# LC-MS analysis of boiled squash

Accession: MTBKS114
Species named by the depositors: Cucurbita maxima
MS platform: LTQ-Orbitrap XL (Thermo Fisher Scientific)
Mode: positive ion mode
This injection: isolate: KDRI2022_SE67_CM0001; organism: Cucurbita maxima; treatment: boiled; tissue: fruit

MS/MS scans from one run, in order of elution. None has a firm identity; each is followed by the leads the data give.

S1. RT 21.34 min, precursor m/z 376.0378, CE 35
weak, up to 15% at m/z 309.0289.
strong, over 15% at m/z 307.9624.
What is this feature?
Ion formula probably C15H17Cl3N3O2+. A better scan would help confirm this. Much of the strong signal is not assigned to this ion.

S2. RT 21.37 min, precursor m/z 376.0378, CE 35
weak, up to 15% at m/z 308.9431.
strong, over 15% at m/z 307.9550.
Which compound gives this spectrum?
Ion formula probably C15H17Cl3N3O2+. A better scan would help confirm this. Much of the strong signal is not assigned to this ion.

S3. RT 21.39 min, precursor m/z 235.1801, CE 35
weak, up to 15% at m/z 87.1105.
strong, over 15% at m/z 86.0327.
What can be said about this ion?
Ion formula probably C14H23N2O+. Much of the strong signal is not assigned to this ion.

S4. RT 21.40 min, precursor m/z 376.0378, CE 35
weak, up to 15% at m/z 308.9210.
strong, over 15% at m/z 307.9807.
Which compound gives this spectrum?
Ion formula probably C15H17Cl3N3O2+. A better scan would help confirm this.

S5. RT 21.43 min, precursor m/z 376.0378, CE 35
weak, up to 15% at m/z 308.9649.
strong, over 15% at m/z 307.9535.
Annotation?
Ion formula probably C15H17Cl3N3O2+. Much of the strong signal is not assigned to this ion.

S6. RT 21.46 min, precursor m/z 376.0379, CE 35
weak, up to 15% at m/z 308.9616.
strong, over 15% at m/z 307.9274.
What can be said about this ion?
Ion formula probably C15H17Cl3N3O2+. A better scan would help confirm this. Much of the strong signal is not assigned to this ion.

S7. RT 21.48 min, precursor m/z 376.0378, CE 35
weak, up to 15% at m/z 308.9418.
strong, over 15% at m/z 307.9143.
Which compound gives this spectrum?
Ion formula probably C15H17Cl3N3O2+. A better scan would help confirm this. Much of the strong signal is not assigned to this ion.

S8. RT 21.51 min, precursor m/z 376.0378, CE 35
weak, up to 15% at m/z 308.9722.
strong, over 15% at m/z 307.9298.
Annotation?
Ion formula probably C15H17Cl3N3O2+. A better scan would help confirm this. Much of the strong signal is not assigned to this ion.

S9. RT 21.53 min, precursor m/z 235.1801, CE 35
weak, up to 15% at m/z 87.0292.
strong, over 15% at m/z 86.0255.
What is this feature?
Ion formula probably C14H23N2O+. Much of the strong signal is not assigned to this ion.

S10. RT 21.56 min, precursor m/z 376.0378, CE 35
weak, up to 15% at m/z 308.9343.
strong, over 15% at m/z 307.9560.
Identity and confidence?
Ion formula probably C15H17Cl3N3O2+. A better scan would help confirm this. Much of the strong signal is not assigned to this ion.

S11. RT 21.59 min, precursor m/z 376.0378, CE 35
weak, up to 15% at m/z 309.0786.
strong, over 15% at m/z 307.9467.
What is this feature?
Ion formula probably C15H17Cl3N3O2+. A better scan would help confirm this. Much of the strong signal is not assigned to this ion.

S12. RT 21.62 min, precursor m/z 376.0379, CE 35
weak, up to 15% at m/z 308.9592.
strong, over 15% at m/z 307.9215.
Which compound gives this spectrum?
Ion formula probably C15H17Cl3N3O2+. A better scan would help confirm this. Much of the strong signal is not assigned to this ion.

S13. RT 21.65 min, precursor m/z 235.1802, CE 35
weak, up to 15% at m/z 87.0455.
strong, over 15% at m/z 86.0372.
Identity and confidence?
Ion formula probably C14H23N2O+. Much of the strong signal is not assigned to this ion.

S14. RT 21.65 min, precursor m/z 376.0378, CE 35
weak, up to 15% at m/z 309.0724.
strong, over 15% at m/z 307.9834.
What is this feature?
Ion formula probably C15H17Cl3N3O2+. A better scan would help confirm this. Much of the strong signal is not assigned to this ion.

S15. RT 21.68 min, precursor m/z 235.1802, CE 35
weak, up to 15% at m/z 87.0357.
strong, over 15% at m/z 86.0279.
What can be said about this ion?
Ion formula probably C14H23N2O+. Much of the strong signal is not assigned to this ion.
